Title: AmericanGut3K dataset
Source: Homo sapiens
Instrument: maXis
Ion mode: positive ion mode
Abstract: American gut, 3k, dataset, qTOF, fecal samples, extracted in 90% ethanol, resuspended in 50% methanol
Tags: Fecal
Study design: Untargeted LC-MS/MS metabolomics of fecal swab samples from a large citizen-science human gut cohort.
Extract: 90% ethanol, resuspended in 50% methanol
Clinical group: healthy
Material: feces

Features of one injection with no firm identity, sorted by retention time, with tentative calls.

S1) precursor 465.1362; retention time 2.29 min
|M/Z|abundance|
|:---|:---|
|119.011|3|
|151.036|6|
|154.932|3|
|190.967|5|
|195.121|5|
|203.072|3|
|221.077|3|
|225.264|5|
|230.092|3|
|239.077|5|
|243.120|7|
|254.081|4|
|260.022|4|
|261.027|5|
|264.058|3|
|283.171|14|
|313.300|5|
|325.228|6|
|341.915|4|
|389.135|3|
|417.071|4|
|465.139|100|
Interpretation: Tentative composition C20H26NaO11+.

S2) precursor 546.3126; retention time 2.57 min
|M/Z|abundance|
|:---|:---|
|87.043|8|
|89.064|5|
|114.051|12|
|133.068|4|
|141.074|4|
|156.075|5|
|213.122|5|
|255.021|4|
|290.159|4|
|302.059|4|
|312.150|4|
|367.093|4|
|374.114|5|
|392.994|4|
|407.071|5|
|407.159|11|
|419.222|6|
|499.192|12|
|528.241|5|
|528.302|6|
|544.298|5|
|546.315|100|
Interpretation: Neutral losses: H2O to 528.302. Low-mass fragments fit 87.043 C4H7O2+.

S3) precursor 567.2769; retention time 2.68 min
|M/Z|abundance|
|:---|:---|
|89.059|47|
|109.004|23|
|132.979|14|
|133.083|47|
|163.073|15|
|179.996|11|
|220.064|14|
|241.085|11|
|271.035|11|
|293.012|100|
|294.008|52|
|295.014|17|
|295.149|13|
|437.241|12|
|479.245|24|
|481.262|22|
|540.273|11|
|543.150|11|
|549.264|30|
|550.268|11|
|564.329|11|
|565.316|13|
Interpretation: Neutral losses: H2O to 549.264. Low-mass fragments fit 89.059 C4H9O2+. Often a marker: 89.059 (polyethylene glycol unit); isomers are possible.

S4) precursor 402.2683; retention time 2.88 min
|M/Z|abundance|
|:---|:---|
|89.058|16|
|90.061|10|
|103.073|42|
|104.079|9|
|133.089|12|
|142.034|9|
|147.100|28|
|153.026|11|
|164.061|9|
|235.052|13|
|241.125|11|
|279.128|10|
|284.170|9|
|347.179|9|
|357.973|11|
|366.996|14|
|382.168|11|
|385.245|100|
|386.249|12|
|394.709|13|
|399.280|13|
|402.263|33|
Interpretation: [M+NH4]+ of C17H36O9, probably COCCOCCOCCOCCOCCOCCOCCOCCO.

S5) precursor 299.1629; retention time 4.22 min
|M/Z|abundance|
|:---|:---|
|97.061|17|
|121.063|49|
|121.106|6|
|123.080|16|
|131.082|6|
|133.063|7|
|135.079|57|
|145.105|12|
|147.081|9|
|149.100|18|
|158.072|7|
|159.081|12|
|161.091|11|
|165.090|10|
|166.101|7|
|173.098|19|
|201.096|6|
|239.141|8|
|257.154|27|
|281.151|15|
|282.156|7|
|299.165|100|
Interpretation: Neutral losses: H2O to 281.151, C2H4O2 to 239.141.

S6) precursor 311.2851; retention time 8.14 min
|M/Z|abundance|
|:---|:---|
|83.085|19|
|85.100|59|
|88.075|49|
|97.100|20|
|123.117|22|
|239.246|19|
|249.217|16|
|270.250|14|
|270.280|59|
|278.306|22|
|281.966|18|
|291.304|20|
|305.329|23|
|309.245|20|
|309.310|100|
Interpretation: Low-mass fragments fit 97.100 C7H13+, 88.075 C4H10NO+, 83.085 C6H11+.
